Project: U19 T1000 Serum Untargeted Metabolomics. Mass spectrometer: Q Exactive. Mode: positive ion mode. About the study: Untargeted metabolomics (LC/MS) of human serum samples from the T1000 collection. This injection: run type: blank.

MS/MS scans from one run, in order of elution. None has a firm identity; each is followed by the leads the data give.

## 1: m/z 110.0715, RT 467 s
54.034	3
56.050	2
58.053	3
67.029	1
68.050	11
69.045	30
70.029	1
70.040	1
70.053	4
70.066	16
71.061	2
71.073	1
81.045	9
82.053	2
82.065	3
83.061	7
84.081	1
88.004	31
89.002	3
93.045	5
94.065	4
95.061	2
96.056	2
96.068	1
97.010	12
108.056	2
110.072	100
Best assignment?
The ion is C5H8N3+.
Fragment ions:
- m/z 54.034 C3H4N+ (loss of C2H4N2)
- m/z 56.050 C3H6N+ (loss of C2H2N2)
- m/z 68.050 C4H6N+ (loss of CH2N2)
- m/z 69.045 C3H5N2+ (loss of C2H3N)
- m/z 70.066 C4H8N+ (loss of CN2)
- m/z 71.061 C3H7N2+ (loss of C2HN)
- m/z 81.045 C4H5N2+ (loss of CH3N)
- m/z 83.061 C4H7N2+ (loss of HCN)
- m/z 93.045 C5H5N2+ (loss of NH3)
- m/z 96.056 C4H6N3+ (loss of CH2)
- m/z 110.072 C5H8N3+ (precursor)

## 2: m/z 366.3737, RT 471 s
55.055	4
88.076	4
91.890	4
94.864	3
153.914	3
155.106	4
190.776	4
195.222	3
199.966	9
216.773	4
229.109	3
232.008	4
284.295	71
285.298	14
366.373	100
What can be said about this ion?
Best ion formula, uncertain: C24H48NO+. A better scan would help confirm this.
Fragment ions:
- m/z 55.055 C4H7+
- m/z 88.076 C4H10NO+
- m/z 284.295 C18H38NO+ (loss of C6H10)
- m/z 366.373 C24H48NO+ (precursor)
Chance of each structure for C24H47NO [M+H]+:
- 13% N-cyclohexyloctadecanamide, CCCCCCCCCCCCCCCCCC(=O)NC1CCCCC1
- 3% N-cyclohexyl-7-ethyl-2-pentylundecanamide, CCCCCC(CCCCC(CC)CCCC)C(=O)NC1CCCCC1
- 3% N-(3-ethylcyclobutyl)octadecanamide, CCCCCCCCCCCCCCCCCC(=O)NC1CC(CC)C1
- 81% none of these

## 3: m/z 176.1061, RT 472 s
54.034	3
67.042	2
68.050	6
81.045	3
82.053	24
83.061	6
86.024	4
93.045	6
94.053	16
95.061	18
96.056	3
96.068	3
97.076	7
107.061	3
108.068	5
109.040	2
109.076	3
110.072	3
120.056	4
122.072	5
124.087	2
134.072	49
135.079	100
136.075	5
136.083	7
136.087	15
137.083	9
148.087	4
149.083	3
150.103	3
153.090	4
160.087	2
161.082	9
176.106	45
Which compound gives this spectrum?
Fragments with one fitting formula: 161.082 C8H9N4+, 137.083 C6H9N4+, 136.087 C7H10N3+, 134.072 C7H8N3+, 68.050 C4H6N+. No confident formula. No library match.

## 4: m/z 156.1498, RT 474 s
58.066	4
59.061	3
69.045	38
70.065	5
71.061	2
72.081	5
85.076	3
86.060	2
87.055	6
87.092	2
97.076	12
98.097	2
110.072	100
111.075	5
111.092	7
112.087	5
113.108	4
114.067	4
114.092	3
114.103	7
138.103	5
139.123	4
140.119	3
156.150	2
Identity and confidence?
Likely formula C8H17N3 ([M+H]+, ion C8H18N3+). Much of the strong signal is not assigned to this ion.

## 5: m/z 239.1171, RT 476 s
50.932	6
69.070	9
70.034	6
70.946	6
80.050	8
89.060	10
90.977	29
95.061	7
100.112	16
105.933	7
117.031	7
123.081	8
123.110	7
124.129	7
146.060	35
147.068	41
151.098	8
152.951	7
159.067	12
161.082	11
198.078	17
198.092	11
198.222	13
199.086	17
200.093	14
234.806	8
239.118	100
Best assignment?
Best ion formula, uncertain: C15H15N2O+. A better scan would help confirm this.

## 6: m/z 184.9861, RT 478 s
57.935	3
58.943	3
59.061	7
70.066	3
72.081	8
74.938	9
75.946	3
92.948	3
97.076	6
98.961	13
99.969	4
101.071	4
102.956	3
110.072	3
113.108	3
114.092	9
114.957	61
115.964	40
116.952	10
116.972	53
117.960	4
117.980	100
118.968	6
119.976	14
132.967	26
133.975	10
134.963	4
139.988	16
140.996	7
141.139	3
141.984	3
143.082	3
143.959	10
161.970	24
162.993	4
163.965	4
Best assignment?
Reads as inorganic or metal-containing ion. A better scan would help confirm this.

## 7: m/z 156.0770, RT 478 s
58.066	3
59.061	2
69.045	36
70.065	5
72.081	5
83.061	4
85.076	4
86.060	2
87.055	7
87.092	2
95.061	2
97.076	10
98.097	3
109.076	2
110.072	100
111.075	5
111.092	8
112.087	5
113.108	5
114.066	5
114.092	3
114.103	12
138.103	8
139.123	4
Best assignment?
Tentatively histidine, NC(Cc1c[nH]cn1)C(=O)O (C6H9N3O2, [M+H]+).
Fragment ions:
- m/z 69.045 C3H5N2+ (loss of C3H5NO2)
- m/z 70.065 C4H8N+ (loss of C2H2N2O2)
- m/z 72.081 C4H10N+ (loss of C2N2O2)
- m/z 83.061 C4H7N2+ (loss of C2H3NO2)
- m/z 85.076 C4H9N2+ (loss of C2HNO2)
- m/z 87.055 C3H7N2O+ (loss of C3H3NO)
- m/z 97.076 C5H9N2+ (loss of CHNO2)
- m/z 110.072 C5H8N3+ (loss of CH2O2)
- m/z 112.087 C5H10N3+ (loss of CO2)
- m/z 114.066 C4H8N3O+ (loss of C2H2O)
Chance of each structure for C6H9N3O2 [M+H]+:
- 63% histidine, NC(Cc1c[nH]cn1)C(=O)O
- 37% none of these

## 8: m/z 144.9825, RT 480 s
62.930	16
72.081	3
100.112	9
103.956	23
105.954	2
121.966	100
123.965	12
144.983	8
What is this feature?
Reads as inorganic or metal-containing ion.

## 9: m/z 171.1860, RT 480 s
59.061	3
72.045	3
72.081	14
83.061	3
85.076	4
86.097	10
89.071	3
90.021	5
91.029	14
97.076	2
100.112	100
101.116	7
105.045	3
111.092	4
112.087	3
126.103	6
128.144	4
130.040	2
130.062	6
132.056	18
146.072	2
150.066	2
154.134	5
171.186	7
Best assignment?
Likely formula C10H22N2 ([M+H]+, ion C10H23N2+).
Fragment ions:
- m/z 72.081 C4H10N+ (loss of C6H13N)
- m/z 86.097 C5H12N+ (loss of C5H11N)
- m/z 100.112 C6H14N+ (loss of C4H9N)
- m/z 171.186 C10H23N2+ (precursor)

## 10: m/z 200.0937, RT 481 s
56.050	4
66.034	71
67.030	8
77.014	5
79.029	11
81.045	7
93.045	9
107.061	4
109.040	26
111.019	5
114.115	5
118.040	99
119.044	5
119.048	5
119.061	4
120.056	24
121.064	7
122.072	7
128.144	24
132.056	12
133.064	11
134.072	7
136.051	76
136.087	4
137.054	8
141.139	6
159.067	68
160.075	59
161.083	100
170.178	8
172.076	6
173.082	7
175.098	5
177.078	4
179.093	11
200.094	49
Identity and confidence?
Best ion formula, uncertain: C10H10N5+. The call may need more than this one scan.
Fragment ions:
- m/z 56.050 C3H6N+
- m/z 66.034 C4H4N+
- m/z 67.030 C3H3N2+
- m/z 77.014 C4HN2+
- m/z 79.029 C4H3N2+
- m/z 81.045 C4H5N2+
- m/z 93.045 C5H5N2+
- m/z 107.061 C6H7N2+ (loss of C4H3N3)
- m/z 118.040 C6H4N3+ (loss of C4H6N2)
- m/z 120.056 C6H6N3+ (loss of C4H4N2)
- m/z 122.072 C6H8N3+ (loss of C4H2N2)
- m/z 132.056 C7H6N3+ (loss of C3H4N2)
- m/z 133.064 C7H7N3+•
- m/z 134.072 C7H8N3+ (loss of C3H2N2)
- m/z 159.067 C8H7N4+ (loss of C2H3N)
- m/z 160.075 C8H8N4+•
- m/z 161.083 C8H9N4+ (loss of C2HN)
- m/z 173.082 C9H9N4+ (loss of HCN)
- m/z 200.094 C10H10N5+ (precursor)

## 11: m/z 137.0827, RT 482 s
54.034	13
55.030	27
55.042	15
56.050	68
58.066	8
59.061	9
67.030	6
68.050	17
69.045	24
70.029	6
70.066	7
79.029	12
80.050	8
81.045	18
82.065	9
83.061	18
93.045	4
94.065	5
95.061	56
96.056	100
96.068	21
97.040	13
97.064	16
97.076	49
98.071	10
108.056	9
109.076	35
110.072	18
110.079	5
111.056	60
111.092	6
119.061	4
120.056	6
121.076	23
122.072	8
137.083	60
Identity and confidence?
Precursor loses HCN to 110.072. Fragments with one fitting formula: 122.072 C6H8N3+, 120.056 C6H6N3+, 110.072 C5H8N3+, 109.076 C6H9N2+, 108.056 C5H6N3+, 96.056 C4H6N3+, 95.061 C5H7N2+, 83.061 C4H7N2+, 82.065 C5H8N+, 81.045 C4H5N2+, 80.050 C5H6N+, 79.029 C4H3N2+, 70.066 C4H8N+, 70.029 C3H4NO+, 69.045 C3H5N2+, 68.050 C4H6N+, 67.030 C3H3N2+, 59.061 C2H7N2+, 58.066 C3H8N+, 56.050 C3H6N+, 55.030 C2H3N2+, 54.034 C3H4N+. Possible markers: 110.072 (histidine immonium). No confident formula. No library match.

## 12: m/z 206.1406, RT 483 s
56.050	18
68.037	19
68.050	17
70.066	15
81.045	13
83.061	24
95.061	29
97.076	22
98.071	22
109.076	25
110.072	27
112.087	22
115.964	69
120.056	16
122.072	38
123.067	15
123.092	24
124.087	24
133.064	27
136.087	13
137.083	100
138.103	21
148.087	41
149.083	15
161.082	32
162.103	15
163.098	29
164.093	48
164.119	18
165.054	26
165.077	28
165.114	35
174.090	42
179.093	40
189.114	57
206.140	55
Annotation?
Best ion formula, uncertain: C10H16N5+.
Fragment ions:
- m/z 56.050 C3H6N+
- m/z 68.050 C4H6N+
- m/z 70.066 C4H8N+
- m/z 81.045 C4H5N2+
- m/z 83.061 C4H7N2+
- m/z 95.061 C5H7N2+
- m/z 97.076 C5H9N2+
- m/z 98.071 C4H8N3+
- m/z 109.076 C6H9N2+ (loss of C4H7N3)
- m/z 110.072 C5H8N3+ (loss of C5H8N2)
- m/z 112.087 C5H10N3+ (loss of C5H6N2)
- m/z 120.056 C6H6N3+ (loss of C4H10N2)
- m/z 122.072 C6H8N3+ (loss of C4H8N2)
- m/z 123.067 C5H7N4+ (loss of C5H9N)
- m/z 123.092 C7H11N2+ (loss of C3H5N3)
- m/z 124.087 C6H10N3+ (loss of C4H6N2)
- m/z 133.064 C7H7N3+•
- m/z 136.087 C7H10N3+ (loss of C3H6N2)
- m/z 137.083 C6H9N4+ (loss of C4H7N)
- m/z 138.103 C7H12N3+ (loss of C3H4N2)
- m/z 148.087 C8H10N3+ (loss of C2H6N2)
- m/z 149.083 C7H9N4+ (loss of C3H7N)
- m/z 161.082 C8H9N4+ (loss of C2H7N)
- m/z 162.103 C9H12N3+ (loss of CH4N2)
- m/z 163.098 C8H11N4+ (loss of C2H5N)
- m/z 164.093 C7H10N5+ (loss of C3H6)
- m/z 164.119 C9H14N3+ (loss of CH2N2)
- m/z 165.114 C8H13N4+ (loss of C2H3N)
- m/z 174.090 C9H10N4+•
- m/z 189.114 C10H13N4+ (loss of NH3)
- m/z 206.140 C10H16N5+ (precursor)

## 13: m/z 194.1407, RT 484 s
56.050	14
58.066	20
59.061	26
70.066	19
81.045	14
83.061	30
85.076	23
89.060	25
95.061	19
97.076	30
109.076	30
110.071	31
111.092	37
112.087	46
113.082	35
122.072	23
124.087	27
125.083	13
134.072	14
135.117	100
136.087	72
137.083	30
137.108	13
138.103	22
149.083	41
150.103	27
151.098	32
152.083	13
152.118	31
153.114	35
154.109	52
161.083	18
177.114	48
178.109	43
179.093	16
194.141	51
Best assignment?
Best ion formula, uncertain: C9H16N5+.
Fragment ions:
- m/z 56.050 C3H6N+
- m/z 58.066 C3H8N+
- m/z 59.061 C2H7N2+
- m/z 70.066 C4H8N+
- m/z 81.045 C4H5N2+
- m/z 83.061 C4H7N2+
- m/z 85.076 C4H9N2+
- m/z 95.061 C5H7N2+ (loss of C4H9N3)
- m/z 97.076 C5H9N2+ (loss of C4H7N3)
- m/z 109.076 C6H9N2+ (loss of C3H7N3)
- m/z 110.071 C5H8N3+ (loss of C4H8N2)
- m/z 111.092 C6H11N2+ (loss of C3H5N3)
- m/z 112.087 C5H10N3+ (loss of C4H6N2)
- m/z 113.082 C4H9N4+ (loss of C5H7N)
- m/z 122.072 C6H8N3+ (loss of C3H8N2)
- m/z 124.087 C6H10N3+ (loss of C3H6N2)
- m/z 125.083 C5H9N4+ (loss of C4H7N)
- m/z 134.072 C7H8N3+ (loss of C2H8N2)
- m/z 136.087 C7H10N3+ (loss of C2H6N2)
- m/z 137.083 C6H9N4+ (loss of C3H7N)
- m/z 137.108 C8H13N2+ (loss of CH3N3)
- m/z 138.103 C7H12N3+ (loss of C2H4N2)
- m/z 149.083 C7H9N4+ (loss of C2H7N)
- m/z 150.103 C8H12N3+ (loss of CH4N2)
- m/z 151.098 C7H11N4+ (loss of C2H5N)
- m/z 152.118 C8H14N3+ (loss of CH2N2)
- m/z 153.114 C7H13N4+ (loss of C2H3N)
- m/z 154.109 C6H12N5+ (loss of C3H4)
- m/z 178.109 C8H12N5+ (loss of CH4)
- m/z 194.141 C9H16N5+ (precursor)

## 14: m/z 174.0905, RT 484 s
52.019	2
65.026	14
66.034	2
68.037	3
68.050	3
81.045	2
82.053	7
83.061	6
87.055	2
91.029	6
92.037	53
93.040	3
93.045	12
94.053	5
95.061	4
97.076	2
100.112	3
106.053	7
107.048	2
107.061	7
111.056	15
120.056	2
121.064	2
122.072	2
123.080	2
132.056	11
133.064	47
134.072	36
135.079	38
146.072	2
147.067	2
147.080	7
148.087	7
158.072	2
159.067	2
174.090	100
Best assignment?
Precursor loses HCN to 147.080. Fragments with one fitting formula: 134.072 C7H8N3+, 132.056 C7H6N3+, 107.061 C6H7N2+, 100.112 C6H14N+, 68.050 C4H6N+. No confident formula. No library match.

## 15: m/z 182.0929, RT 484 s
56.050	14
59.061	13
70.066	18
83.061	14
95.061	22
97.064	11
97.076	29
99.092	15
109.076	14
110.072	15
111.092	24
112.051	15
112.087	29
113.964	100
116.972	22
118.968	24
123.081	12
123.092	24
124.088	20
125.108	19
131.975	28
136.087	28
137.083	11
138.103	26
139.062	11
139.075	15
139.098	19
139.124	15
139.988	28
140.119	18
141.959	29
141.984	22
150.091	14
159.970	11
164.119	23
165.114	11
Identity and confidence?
Best ion formula, uncertain: C8H12N3O2+. The call may need more than this one scan.

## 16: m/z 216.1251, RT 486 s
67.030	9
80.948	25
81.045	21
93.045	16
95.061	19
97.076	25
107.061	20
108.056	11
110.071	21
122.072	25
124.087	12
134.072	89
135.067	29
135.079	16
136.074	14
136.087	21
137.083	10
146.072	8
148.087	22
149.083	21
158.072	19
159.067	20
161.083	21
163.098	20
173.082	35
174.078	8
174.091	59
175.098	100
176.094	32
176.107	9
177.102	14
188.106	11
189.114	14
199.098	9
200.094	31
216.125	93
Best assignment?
The ion is C11H14N5+. A better scan would help confirm this.
Fragment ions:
- m/z 67.030 C3H3N2+
- m/z 81.045 C4H5N2+
- m/z 93.045 C5H5N2+
- m/z 95.061 C5H7N2+
- m/z 97.076 C5H9N2+
- m/z 107.061 C6H7N2+
- m/z 108.056 C5H6N3+
- m/z 110.071 C5H8N3+
- m/z 122.072 C6H8N3+ (loss of C5H6N2)
- m/z 124.087 C6H10N3+ (loss of C5H4N2)
- m/z 134.072 C7H8N3+ (loss of C4H6N2)
- m/z 135.067 C6H7N4+ (loss of C5H7N)
- m/z 135.079 C7H9N3+•
- m/z 136.087 C7H10N3+ (loss of C4H4N2)
- m/z 137.083 C6H9N4+ (loss of C5H5N)
- m/z 146.072 C8H8N3+ (loss of C3H6N2)
- m/z 148.087 C8H10N3+ (loss of C3H4N2)
- m/z 149.083 C7H9N4+ (loss of C4H5N)
- m/z 158.072 C9H8N3+ (loss of C2H6N2)
- m/z 159.067 C8H7N4+ (loss of C3H7N)
- m/z 161.083 C8H9N4+ (loss of C3H5N)
- m/z 163.098 C8H11N4+ (loss of C3H3N)
- m/z 173.082 C9H9N4+ (loss of C2H5N)
- m/z 174.078 C8H8N5+ (loss of C3H6)
- m/z 174.091 C9H10N4+•
- m/z 175.098 C9H11N4+ (loss of C2H3N)
- m/z 176.094 C8H10N5+ (loss of C3H4)
- m/z 188.106 C10H12N4+•
- m/z 189.114 C10H13N4+ (loss of HCN)
- m/z 199.098 C11H11N4+ (loss of NH3)
- m/z 200.094 C10H10N5+ (loss of CH4)
- m/z 216.125 C11H14N5+ (precursor)
